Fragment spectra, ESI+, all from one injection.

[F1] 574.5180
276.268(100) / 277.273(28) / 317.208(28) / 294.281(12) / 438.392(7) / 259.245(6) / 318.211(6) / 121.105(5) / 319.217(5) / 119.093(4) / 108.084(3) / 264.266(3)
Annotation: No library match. Candidate ion formulas, none certain: C37H68NO3+ (score 0.38, explains 39%). Retention 9.4 min.

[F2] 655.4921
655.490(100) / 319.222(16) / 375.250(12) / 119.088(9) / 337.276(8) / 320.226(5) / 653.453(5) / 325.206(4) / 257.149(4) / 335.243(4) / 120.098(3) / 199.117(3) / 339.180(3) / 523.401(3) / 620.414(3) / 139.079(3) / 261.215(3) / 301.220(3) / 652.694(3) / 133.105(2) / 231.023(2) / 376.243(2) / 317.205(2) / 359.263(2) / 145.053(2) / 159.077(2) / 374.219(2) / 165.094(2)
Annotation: Best ion formula, uncertain: C39H68NaO6+. A better scan would help confirm this. Retention 9.0 min.

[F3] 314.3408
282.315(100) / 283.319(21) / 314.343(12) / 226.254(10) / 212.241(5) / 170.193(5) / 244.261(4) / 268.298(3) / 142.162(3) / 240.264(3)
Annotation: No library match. Candidate ion formulas, none certain: C20H44NO+ (score 0.46, explains 38%). Mass differences fit CH4O to 282.315. Retention 9.8 min.

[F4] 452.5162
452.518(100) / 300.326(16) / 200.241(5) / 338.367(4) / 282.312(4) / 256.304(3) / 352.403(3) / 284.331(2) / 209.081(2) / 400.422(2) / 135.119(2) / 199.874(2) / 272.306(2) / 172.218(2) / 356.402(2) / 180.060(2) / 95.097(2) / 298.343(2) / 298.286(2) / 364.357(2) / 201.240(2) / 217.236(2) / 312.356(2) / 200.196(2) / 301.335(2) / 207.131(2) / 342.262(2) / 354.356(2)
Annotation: Best ion formula, uncertain: C31H66N+. A better scan would help confirm this. Retention 10.0 min.

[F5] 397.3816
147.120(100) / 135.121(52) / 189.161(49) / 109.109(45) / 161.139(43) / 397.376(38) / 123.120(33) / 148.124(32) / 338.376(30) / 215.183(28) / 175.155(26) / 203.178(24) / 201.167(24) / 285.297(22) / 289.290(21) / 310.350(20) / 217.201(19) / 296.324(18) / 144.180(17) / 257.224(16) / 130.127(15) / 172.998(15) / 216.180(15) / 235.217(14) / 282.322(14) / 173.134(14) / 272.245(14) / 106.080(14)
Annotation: Best ion formula, uncertain: C29H49+. Retention 10.1 min.

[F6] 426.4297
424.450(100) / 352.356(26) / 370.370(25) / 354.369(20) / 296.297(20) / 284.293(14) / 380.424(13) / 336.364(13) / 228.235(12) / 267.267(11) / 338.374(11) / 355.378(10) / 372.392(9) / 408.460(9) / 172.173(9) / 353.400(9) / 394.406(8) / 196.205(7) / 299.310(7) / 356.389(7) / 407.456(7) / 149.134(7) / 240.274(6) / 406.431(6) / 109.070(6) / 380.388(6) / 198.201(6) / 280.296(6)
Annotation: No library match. Formula: undetermined. Mass differences fit C4H8 to 370.370. By mass alone: 149.134 C11H17+. Retention 9.9 min.

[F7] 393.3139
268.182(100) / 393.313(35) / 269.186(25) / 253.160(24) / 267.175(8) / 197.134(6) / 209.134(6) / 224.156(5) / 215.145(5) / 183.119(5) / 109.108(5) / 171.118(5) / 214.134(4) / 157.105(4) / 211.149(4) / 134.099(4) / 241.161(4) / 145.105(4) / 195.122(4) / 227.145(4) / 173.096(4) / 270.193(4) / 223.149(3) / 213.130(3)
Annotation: Best ion formula, uncertain: C28H41O+. A better scan would help confirm this. Retention 9.0 min.
Fragment ions: 171.118: C13H15+ | 183.119: C14H15+ | 197.134: C15H17+ | 209.134: C16H17+ | 211.149: C16H19+ | 215.145: C15H19O+ | 241.161: C17H21O+ | 253.160: C18H21O+ | 267.175: C19H23O+ | 268.182: C19H24O+• | 393.313: precursor
Ranked candidates: Ergosta-4,6,8(14),22-tetraen-3-one, CC(C)C(C)C=CC(C)C1CCC2=C3C=CC4=CC(=O)CCC4(C)C3CCC21C as [M+H]+ 0.18 | Ergosterol peroxide, CC(C)C(C)C=CC(C)C1CCC2C1(C)CCC1C23C=CC2(CC(O)CCC12C)OO3 as [M+H-2H2O]+ 0.15 | not listed 0.67

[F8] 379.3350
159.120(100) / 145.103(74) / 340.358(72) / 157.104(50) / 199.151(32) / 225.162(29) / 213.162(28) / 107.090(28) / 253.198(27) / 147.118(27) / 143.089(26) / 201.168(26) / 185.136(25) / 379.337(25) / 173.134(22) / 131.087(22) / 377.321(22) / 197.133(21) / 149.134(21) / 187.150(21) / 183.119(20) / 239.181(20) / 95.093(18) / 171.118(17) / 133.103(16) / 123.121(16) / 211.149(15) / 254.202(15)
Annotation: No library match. Formula: undetermined. By mass alone: 173.134 C13H17+, 171.118 C13H15+, 149.134 C11H17+, 147.118 C11H15+, 145.103 C11H13+, 133.103 C10H13+, 131.087 C10H11+. Retention 9.2 min.

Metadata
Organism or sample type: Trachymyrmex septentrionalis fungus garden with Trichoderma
MS platform: impact
Preparation in this study: DCM:MeOH 2:1 extraction; UltiMate 3000 UPLC, Kinetex 1.7 um C18 column (50x2.1 mm), Maxis Q-TOF (Bruker) ESI positive MS/MS.
Study design: Extracts of Trachymyrmex septentrionalis fungus garden and ants (adults, and treated groups) colonized or treated with three Trichoderma strains, compared with PBS control. The design aims to profile metabolites produced by Trichoderma in fungus gardens.
Treatment: Trichoderma sp. JKS1884
Extract: dichloromethane-methanol 2:1
Material: fungus garden
Study: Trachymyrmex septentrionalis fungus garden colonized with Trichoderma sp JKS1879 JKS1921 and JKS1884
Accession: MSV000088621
